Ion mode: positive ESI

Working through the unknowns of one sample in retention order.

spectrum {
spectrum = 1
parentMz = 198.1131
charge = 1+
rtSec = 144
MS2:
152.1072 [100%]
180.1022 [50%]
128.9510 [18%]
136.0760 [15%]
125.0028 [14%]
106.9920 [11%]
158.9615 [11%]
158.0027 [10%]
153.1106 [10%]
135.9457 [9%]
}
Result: Ion C10H16NO3+, likely [M+H]+ of C10H15NO3; structure open. Confidence 0.74.
Peaks:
  m/z 180.1022 C10H14NO2+ (H2O lost)
  m/z 152.1072 C9H14NO+ (CH2O2 lost)
  m/z 136.0760 C8H10NO+ (C2H6O2 lost)

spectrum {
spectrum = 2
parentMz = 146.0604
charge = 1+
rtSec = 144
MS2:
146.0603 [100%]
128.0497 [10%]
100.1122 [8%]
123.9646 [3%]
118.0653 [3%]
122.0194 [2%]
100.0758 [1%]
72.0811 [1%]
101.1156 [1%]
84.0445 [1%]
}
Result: Composition C9H8NO+; not identified further.

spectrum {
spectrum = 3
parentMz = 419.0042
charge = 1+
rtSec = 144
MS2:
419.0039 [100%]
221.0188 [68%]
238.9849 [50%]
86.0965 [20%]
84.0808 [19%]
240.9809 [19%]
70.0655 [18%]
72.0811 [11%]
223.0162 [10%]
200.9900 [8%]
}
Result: Small ions: 86.0965 C5H12N+, 84.0808 C5H10N+, 72.0811 C4H10N+, 70.0655 C4H8N+. Possible markers: 86.0965 (leucine or isoleucine immonium), 84.0808 (lysine or pipecolate immonium), 70.0655 (proline immonium).

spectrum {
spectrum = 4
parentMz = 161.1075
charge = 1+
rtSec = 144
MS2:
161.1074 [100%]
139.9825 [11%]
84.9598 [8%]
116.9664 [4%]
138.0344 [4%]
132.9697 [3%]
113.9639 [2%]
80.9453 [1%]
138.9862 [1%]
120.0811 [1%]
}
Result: Small ions: 120.0811 C8H10N+.

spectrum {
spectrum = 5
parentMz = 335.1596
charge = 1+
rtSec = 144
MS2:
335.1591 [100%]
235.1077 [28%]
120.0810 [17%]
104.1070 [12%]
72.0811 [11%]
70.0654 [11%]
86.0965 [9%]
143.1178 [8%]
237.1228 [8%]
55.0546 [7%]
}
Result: Formula candidates: C17H23N2O5+ (84% of fragment height). Top candidate: [M+H]+ of C17H22N2O5. Under C17H23N2O5+: fragments: 237.1228 C12H17N2O3+, 235.1077 C12H15N2O3+, 143.1178 C7H15N2O+, 120.0810 C8H10N+, 104.1070 C5H14NO+, 86.0965 C5H12N+, 72.0811 C4H10N+, 70.0654 C4H8N+, 55.0546 C4H7+.

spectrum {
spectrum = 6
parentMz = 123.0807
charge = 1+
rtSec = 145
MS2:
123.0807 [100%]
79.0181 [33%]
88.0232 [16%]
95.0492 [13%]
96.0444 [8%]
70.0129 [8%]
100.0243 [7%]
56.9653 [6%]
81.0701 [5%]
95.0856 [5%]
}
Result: Ion C8H11O+, likely [M+H]+ of C8H10O; structure open. Confidence 0.83.
Peaks:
  m/z 123.0807 precursor
  m/z 95.0856 C7H11+ (CO lost)
  m/z 95.0492 C6H7O+ (C2H4 lost)
  m/z 81.0701 C6H9+ (C2H2O lost)
  m/z 79.0181 C5H3O+ (C3H8 lost)
Ranked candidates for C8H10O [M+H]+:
  1-Phenylethanol, CC(O)c1ccccc1 (12%)
  2-Phenylethanol, OCCc1ccccc1 (5%)
  2-Methylbenzyl alcohol, Cc1ccccc1CO (5%)
  not listed (78%)

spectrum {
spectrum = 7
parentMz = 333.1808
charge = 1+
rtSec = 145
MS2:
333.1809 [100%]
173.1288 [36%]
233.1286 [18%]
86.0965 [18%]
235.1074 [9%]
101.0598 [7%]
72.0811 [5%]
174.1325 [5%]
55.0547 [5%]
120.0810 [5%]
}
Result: Ion C18H25N2O4+, likely [M+H]+ of C18H24N2O4; structure open. This scan alone may not settle the call. Confidence 0.76.
Peaks:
  m/z 333.1809 precursor
  m/z 235.1074 C12H15N2O3+ (C6H10O lost)
  m/z 233.1286 C13H17N2O2+
  m/z 173.1288 C8H17N2O2+
  m/z 120.0810 C8H10N+
  m/z 101.0598 C5H9O2+
  m/z 86.0965 C5H12N+
  m/z 72.0811 C4H10N+
  m/z 55.0547 C4H7+

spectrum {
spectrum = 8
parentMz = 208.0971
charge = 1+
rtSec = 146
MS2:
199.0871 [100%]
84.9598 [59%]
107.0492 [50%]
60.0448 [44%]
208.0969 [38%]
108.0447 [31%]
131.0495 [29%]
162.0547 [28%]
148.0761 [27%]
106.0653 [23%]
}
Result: Composition C11H14NO3+; not identified further. Confidence 0.93.
Peaks:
  m/z 208.0969 precursor
  m/z 162.0547 C9H8NO2+ (C2H6O lost)
  m/z 148.0761 C9H10NO+ (C2H4O2 lost)
  m/z 131.0495 C9H7O+ (C2H7NO2 lost)
  m/z 108.0447 C6H6NO+
  m/z 107.0492 C7H7O+
  m/z 106.0653 C7H8N+
  m/z 60.0448 C2H6NO+

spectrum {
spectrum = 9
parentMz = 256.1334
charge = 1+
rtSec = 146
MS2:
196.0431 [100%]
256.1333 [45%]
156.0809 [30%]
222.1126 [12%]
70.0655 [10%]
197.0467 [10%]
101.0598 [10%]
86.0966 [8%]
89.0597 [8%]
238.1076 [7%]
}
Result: Tentative composition C16H18NO2+. Much of the strong signal is not assigned to this ion.

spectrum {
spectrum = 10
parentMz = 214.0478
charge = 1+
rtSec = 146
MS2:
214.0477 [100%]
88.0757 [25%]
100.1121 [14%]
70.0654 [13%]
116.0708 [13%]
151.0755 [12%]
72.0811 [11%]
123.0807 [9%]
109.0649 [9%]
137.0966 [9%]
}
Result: Composition C10H9NNaO3+; not identified further. This ion alone may not settle the call.

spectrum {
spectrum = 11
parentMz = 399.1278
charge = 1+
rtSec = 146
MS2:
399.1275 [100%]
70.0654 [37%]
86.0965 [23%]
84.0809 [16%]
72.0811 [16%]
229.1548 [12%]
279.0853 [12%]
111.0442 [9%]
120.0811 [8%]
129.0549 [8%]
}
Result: [M+Na]+ of C17H20N4O6, probably Riboflavin, Cc1cc2nc3c(=O)[nH]c(=O)nc-3n(CC(O)C(O)C(O)CO)c2cc1C. This ion alone may not settle the call. Confidence 0.79.
Peaks:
  m/z 399.1275 precursor
  m/z 129.0549 C6H9O3+
  m/z 120.0811 C8H10N+
  m/z 111.0442 C6H7O2+
  m/z 86.0965 C5H12N+
  m/z 84.0809 C5H10N+
  m/z 72.0811 C4H10N+
  m/z 70.0654 C4H8N+

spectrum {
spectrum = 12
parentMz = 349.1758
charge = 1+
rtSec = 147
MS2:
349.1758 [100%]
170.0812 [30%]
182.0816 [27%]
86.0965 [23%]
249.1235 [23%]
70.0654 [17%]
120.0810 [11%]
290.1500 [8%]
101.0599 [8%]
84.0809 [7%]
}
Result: Tentative composition C18H25N2O5+. Confidence 0.86.
Peaks:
  m/z 349.1758 precursor
  m/z 249.1235 C13H17N2O3+
  m/z 182.0816 C9H12NO3+
  m/z 170.0812 C8H12NO3+
  m/z 120.0810 C8H10N+
  m/z 101.0599 C5H9O2+
  m/z 86.0965 C5H12N+
  m/z 84.0809 C5H10N+
  m/z 70.0654 C4H8N+

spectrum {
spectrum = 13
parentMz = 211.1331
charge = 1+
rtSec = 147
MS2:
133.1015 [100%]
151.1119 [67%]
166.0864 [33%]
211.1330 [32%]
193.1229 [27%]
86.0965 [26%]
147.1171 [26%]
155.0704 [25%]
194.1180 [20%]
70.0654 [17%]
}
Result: Neutral losses: H2O to 193.1229, C4H8 to 155.0704, C2H4O2 to 151.1119, CH2O2 + H2O to 147.1171. Small ions: 155.0704 C8H11O3+, 151.1119 C10H15O+, 147.1171 C11H15+, 133.1015 C10H13+, 86.0965 C5H12N+. Possible markers: 86.0965 (leucine or isoleucine immonium).

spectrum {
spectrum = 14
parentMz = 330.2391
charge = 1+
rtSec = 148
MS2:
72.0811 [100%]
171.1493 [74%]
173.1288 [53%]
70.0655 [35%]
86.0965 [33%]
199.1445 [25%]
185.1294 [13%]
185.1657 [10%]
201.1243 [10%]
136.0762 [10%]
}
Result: Ion C16H32N3O4+, likely [M+H]+ of C16H31N3O4; structure open. Confidence 0.92.
Peaks:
  m/z 201.1243 C9H17N2O3+
  m/z 199.1445 C10H19N2O2+
  m/z 185.1657 C10H21N2O+
  m/z 185.1294 C9H17N2O2+
  m/z 173.1288 C8H17N2O2+
  m/z 171.1493 C9H19N2O+
  m/z 136.0762 C8H10NO+
  m/z 86.0965 C5H12N+
  m/z 72.0811 C4H10N+
  m/z 70.0655 C4H8N+
Ranked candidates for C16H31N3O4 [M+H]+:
  Val-Val-Leu, CC(C)CC(NC(=O)C(NC(=O)C(N)C(C)C)C(C)C)C(=O)O (29%)
  Val-Val-Ile, CCC(C)C(NC(=O)C(NC(=O)C(N)C(C)C)C(C)C)C(=O)O (18%)
  not listed (53%)

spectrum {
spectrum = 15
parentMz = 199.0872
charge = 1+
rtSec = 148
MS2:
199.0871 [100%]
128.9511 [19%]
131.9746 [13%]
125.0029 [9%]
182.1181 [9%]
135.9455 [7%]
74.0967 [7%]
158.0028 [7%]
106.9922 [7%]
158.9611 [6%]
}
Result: Tentative composition C12H11N2O+. This spectrum alone may not be enough to confirm it.

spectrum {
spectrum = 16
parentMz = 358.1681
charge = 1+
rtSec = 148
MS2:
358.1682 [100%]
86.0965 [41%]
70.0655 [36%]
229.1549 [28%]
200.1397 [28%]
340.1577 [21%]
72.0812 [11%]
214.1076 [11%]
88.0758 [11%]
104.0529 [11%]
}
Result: Neutral losses: H2O to 340.1577. Small ions: 88.0758 C4H10NO+, 86.0965 C5H12N+, 72.0812 C4H10N+, 70.0655 C4H8N+. Possible markers: 86.0965 (leucine or isoleucine immonium), 70.0655 (proline immonium).

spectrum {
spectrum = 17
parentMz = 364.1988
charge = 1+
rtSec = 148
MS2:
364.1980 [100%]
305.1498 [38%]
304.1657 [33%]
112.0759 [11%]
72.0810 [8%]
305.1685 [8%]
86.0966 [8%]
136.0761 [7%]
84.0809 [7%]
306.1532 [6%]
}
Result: Small ions: 136.0761 C8H10NO+, 112.0759 C6H10NO+, 86.0966 C5H12N+, 84.0809 C5H10N+, 72.0810 C4H10N+. Possible markers: 136.0761 (tyrosine immonium), 86.0966 (leucine or isoleucine immonium), 84.0809 (lysine or pipecolate immonium).

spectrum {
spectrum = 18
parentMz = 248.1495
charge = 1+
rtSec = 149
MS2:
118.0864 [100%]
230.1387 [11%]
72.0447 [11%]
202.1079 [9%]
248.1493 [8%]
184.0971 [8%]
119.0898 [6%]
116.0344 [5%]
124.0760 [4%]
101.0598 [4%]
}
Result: [M+H]+ of C11H21NO5, probably CCOC(=O)CCNC(=O)C(O)C(C)(C)CO. Confidence 0.74.
Peaks:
  m/z 248.1493 precursor
  m/z 230.1387 C11H20NO4+ (H2O lost)
  m/z 202.1079 C9H16NO4+ (C2H6O lost)
  m/z 184.0971 C9H14NO3+ (C2H8O2 lost)
  m/z 124.0760 C7H10NO+
  m/z 118.0864 C5H12NO2+
  m/z 116.0344 C4H6NO3+
  m/z 101.0598 C5H9O2+
  m/z 72.0447 C3H6NO+
Ranked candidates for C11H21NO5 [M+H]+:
  CCOC(=O)CCNC(=O)C(O)C(C)(C)CO (74%)
  not listed (26%)

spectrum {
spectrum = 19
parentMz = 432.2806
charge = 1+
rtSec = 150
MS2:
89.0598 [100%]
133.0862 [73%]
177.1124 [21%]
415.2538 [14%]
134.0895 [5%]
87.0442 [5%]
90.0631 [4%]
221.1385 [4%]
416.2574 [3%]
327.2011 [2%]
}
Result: [M+NH4]+ of C18H38O10, probably Nonaethylene glycol, OCCOCCOCCOCCOCCOCCOCCOCCOCCO. Confidence 0.88.
Peaks:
  m/z 415.2538 C18H39O10+ (NH3 lost)
  m/z 177.1124 C8H17O4+
  m/z 133.0862 C6H13O3+
  m/z 89.0598 C4H9O2+
  m/z 87.0442 C4H7O2+
Ranked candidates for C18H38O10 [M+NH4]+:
  Nonaethylene glycol, OCCOCCOCCOCCOCCOCCOCCOCCOCCO (88%)
  not listed (12%)

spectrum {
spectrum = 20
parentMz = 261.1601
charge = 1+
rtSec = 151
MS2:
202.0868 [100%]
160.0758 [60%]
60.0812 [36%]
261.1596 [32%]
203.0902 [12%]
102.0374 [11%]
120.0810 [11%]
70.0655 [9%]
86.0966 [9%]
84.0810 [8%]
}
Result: Tentatively COC(=O)C(Cc1c[nH]c2ccccc12)[N+](C)(C)C (C15H21N2O2, [M]+). Confidence 0.69.
Peaks:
  m/z 261.1596 precursor
  m/z 202.0868 C12H12NO2+ (C3H9N lost)
  m/z 160.0758 C10H10NO+
  m/z 120.0810 C8H10N+
  m/z 86.0966 C5H12N+
  m/z 84.0810 C5H10N+
  m/z 70.0655 C4H8N+
  m/z 60.0812 C3H10N+
Ranked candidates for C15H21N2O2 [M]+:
  COC(=O)C(Cc1c[nH]c2ccccc12)[N+](C)(C)C (69%)
  not listed (31%)

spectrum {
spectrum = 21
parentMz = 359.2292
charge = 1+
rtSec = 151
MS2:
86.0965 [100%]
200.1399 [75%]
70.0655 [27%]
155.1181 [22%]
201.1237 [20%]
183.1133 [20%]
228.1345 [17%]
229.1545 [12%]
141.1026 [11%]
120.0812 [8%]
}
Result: [M+H]+ of C16H30N4O5; a weak lead is Asn-Leu-Ile, CCC(C)C(NC(=O)C(CC(C)C)NC(=O)C(N)CC(N)=O)C(=O)O or something close to it. Confidence 0.52.
Peaks:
  m/z 229.1545 C11H21N2O3+
  m/z 228.1345 C10H18N3O3+
  m/z 201.1237 C9H17N2O3+
  m/z 200.1399 C9H18N3O2+
  m/z 183.1133 C9H15N2O2+
  m/z 155.1181 C8H15N2O+
  m/z 141.1026 C7H13N2O+
  m/z 120.0812 C8H10N+
  m/z 86.0965 C5H12N+
  m/z 70.0655 C4H8N+

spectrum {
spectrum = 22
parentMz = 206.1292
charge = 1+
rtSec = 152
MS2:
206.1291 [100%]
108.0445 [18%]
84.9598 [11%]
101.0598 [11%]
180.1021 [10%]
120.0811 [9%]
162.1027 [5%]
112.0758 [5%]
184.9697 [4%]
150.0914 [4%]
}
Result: Small ions: 162.1027 C9H12N3+, 150.0914 C9H12NO+, 120.0811 C8H10N+, 112.0758 C6H10NO+, 108.0445 C6H6NO+. Possible markers: 120.0811 (phenylalanine immonium).

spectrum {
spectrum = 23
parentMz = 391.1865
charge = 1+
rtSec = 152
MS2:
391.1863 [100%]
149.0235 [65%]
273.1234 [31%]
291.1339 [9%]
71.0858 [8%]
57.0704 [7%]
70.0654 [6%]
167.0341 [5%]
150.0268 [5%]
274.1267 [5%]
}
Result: Formula candidates: C20H27N2O6+ (88% of fragment height). Under C20H27N2O6+: fragment formulas: 291.1339 C15H19N2O4+, 273.1234 C15H17N2O3+, 167.0341 C8H7O4+, 149.0235 C8H5O3+, 71.0858 C5H11+, 70.0654 C4H8N+, 57.0704 C4H9+.

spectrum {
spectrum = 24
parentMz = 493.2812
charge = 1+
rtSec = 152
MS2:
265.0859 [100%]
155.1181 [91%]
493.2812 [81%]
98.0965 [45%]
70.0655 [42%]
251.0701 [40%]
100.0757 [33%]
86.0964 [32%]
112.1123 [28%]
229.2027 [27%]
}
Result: Ion C28H37N4O4+, likely [M+H]+ of C28H36N4O4; structure open. Confidence 0.73.
Peaks:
  m/z 493.2812 precursor
  m/z 265.0859 C17H13O3+
  m/z 251.0701 C16H11O3+
  m/z 229.2027 C11H25N4O+
  m/z 155.1181 C8H15N2O+
  m/z 112.1123 C7H14N+
  m/z 100.0757 C5H10NO+
  m/z 98.0965 C6H12N+
  m/z 86.0964 C5H12N+
  m/z 70.0655 C4H8N+
Ranked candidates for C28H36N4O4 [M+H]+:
  O=C1C2c3cc(ccc3OC2c2ccc(O)cc2)C2CC(O)=NCCCN1CCCCNCCCN2 (24%)
  O=C1CC2NCCCNCCCCN(CCCN1)C(=O)C=Cc1ccc(O)c(c1)Oc1ccc2cc1 (20%)
  O=C1CC2NCCCNCCCCN(CCCN1)C(=O)C1c3c(cccc32)OC1c1ccc(O)cc1 (6%)
  O=C1CC2NCCCCNCCCN(CCCN1)C(=O)C1c3cc2ccc3OC1c1ccc(O)cc1 (3%)
  not listed (47%)

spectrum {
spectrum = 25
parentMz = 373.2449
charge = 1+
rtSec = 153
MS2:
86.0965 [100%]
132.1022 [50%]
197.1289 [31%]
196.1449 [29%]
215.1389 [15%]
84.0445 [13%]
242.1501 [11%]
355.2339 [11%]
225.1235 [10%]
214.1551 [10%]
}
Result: [M+H]+ of C17H32N4O5; a weak lead is Gln-Leu-Ile, CCC(C)C(NC(=O)C(CC(C)C)NC(=O)C(N)CCC(N)=O)C(=O)O or something close to it. Confidence 0.51.
Peaks:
  m/z 355.2339 C17H31N4O4+ (H2O lost)
  m/z 242.1501 C11H20N3O3+
  m/z 225.1235 C11H17N2O3+
  m/z 215.1389 C10H19N2O3+
  m/z 214.1551 C10H20N3O2+
  m/z 197.1289 C10H17N2O2+
  m/z 196.1449 C10H18N3O+
  m/z 132.1022 C6H14NO2+
  m/z 86.0965 C5H12N+
  m/z 84.0445 C4H6NO+

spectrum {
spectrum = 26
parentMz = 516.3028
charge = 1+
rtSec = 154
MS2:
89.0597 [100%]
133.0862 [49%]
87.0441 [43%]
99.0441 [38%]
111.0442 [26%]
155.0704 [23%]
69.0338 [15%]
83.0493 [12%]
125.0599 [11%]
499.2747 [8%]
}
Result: Tentative composition C22H46NO12+. Confidence 0.69.
Peaks:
  m/z 499.2747 C22H43O12+ (NH3 lost)
  m/z 155.0704 C8H11O3+
  m/z 133.0862 C6H13O3+
  m/z 125.0599 C7H9O2+
  m/z 111.0442 C6H7O2+
  m/z 99.0441 C5H7O2+
  m/z 89.0597 C4H9O2+
  m/z 87.0441 C4H7O2+
  m/z 83.0493 C5H7O+
  m/z 69.0338 C4H5O+
Ranked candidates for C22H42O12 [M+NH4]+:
  OCCOCCOCCOCCOC1COC2C(OCCOCCOCCOCCO)COC12 (28%)
  O=C(CCCCC(=O)OCCOCCOCCOCCO)OCCOCCOCCOCCO (6%)
  OCCOCCOCCOCCOCCOC1COC2C(OCCOCCOCCO)COC12 (in silico) (3%)
  not listed (63%)

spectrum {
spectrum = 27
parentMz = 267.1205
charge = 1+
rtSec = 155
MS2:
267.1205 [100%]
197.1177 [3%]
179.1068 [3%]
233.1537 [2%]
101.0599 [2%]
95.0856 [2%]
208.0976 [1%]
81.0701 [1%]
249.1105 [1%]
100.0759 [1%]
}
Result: Neutral losses: H2O to 249.1105. Small ions: 101.0599 C5H9O2+, 100.0759 C5H10NO+, 95.0856 C7H11+, 81.0701 C6H9+.

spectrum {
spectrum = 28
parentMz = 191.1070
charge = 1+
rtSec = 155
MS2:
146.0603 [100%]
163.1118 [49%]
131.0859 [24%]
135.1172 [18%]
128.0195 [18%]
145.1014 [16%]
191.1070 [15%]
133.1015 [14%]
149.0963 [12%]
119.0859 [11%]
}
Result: Composition C12H15O2+; not identified further. Confidence 0.99.
Peaks:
  m/z 191.1070 precursor
  m/z 163.1118 C11H15O+ (CO lost)
  m/z 149.0963 C10H13O+ (C2H2O lost)
  m/z 145.1014 C11H13+ (CH2O2 lost)
  m/z 135.1172 C10H15+ (C2O2 lost)
  m/z 133.1015 C10H13+ (C2H2O2 lost)
  m/z 131.0859 C10H11+ (C2H4O2 lost)
  m/z 119.0859 C9H11+ (C3H4O2 lost)

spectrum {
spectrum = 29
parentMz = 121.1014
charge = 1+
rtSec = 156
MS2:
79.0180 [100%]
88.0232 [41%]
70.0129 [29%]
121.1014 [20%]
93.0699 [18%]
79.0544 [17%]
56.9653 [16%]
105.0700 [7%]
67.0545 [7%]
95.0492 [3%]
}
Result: Composition C9H13+; not identified further. This scan alone may not settle the call. Much of the strong signal is not assigned to this ion.

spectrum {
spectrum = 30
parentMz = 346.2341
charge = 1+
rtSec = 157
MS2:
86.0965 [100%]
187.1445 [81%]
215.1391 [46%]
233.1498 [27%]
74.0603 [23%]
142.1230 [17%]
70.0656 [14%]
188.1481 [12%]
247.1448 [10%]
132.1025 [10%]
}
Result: [M+H]+ of C16H31N3O5; a weak lead is Thr-Leu-Ile, CCC(C)C(NC(=O)C(CC(C)C)NC(=O)C(N)C(C)O)C(=O)O or something close to it. Class: Polypeptides. Confidence 0.52.
Peaks:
  m/z 247.1448 C14H19N2O2+ (C2H13NO3 lost)
  m/z 233.1498 C10H21N2O4+
  m/z 215.1391 C10H19N2O3+
  m/z 187.1445 C9H19N2O2+
  m/z 142.1230 C8H16NO+
  m/z 132.1025 C6H14NO2+
  m/z 86.0965 C5H12N+
  m/z 74.0603 C3H8NO+
  m/z 70.0656 C4H8N+
Ranked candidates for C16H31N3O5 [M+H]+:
  Thr-Ile-Ile, CCC(C)C(NC(=O)C(NC(=O)C(N)C(C)O)C(C)CC)C(=O)O (13%)
  Thr-Ile-Leu, CCC(C)C(NC(=O)C(N)C(C)O)C(=O)NC(CC(C)C)C(=O)O (7%)
  Thr-Leu-Ile, CCC(C)C(NC(=O)C(CC(C)C)NC(=O)C(N)C(C)O)C(=O)O (5%)
  not listed (75%)

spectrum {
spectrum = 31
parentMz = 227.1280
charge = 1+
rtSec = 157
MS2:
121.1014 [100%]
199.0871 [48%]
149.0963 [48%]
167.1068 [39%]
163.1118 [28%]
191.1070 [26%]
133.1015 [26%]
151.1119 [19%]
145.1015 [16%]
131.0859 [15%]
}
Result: Ion C12H19O4+, likely [M+H]+ of C12H18O4; structure open. Confidence 0.86.
Peaks:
  m/z 191.1070 C12H15O2+ (2 H2O lost)
  m/z 167.1068 C10H15O2+ (C2H4O2 lost)
  m/z 163.1118 C11H15O+ (CH2O2 + H2O lost)
  m/z 151.1119 C10H15O+ (C2H4O3 lost)
  m/z 149.0963 C10H13O+ (C2H6O3 lost)
  m/z 145.1015 C11H13+ (CH6O4 lost)
  m/z 133.1015 C10H13+ (C2H6O4 lost)
  m/z 131.0859 C10H11+ (C2H8O4 lost)
  m/z 121.1014 C9H13+

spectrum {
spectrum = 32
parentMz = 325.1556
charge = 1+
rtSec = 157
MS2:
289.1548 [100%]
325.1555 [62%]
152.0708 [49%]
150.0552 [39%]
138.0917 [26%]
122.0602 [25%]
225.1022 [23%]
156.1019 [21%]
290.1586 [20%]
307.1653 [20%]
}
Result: Small ions: 156.1019 C8H14NO2+, 152.0708 C8H10NO2+, 138.0917 C8H12NO+, 122.0602 C7H8NO+. Formula candidates: C19H21N2O3+ (86% of fragment height).

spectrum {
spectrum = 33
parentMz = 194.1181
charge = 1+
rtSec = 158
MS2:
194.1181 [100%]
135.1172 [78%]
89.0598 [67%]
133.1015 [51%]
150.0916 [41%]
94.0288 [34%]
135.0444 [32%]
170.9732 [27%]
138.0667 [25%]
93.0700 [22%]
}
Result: Tentative composition C11H16NO2+. This scan alone may not settle the call. Confidence 0.86.
Peaks:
  m/z 194.1181 precursor
  m/z 150.0916 C9H12NO+ (C2H4O lost)
  m/z 135.1172 C10H15+ (CHNO2 lost)
  m/z 135.0444 C8H7O2+ (C3H9N lost)
  m/z 133.1015 C10H13+ (CH3NO2 lost)
  m/z 94.0288 C5H4NO+
  m/z 93.0700 C7H9+

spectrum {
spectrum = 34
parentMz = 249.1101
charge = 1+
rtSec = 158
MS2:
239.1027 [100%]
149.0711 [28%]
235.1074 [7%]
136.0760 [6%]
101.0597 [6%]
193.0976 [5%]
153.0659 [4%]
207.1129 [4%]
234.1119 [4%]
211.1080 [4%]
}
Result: Tentative composition C12H18NaO4+. This scan alone may not settle the call. Much of the strong signal is not assigned to this ion.
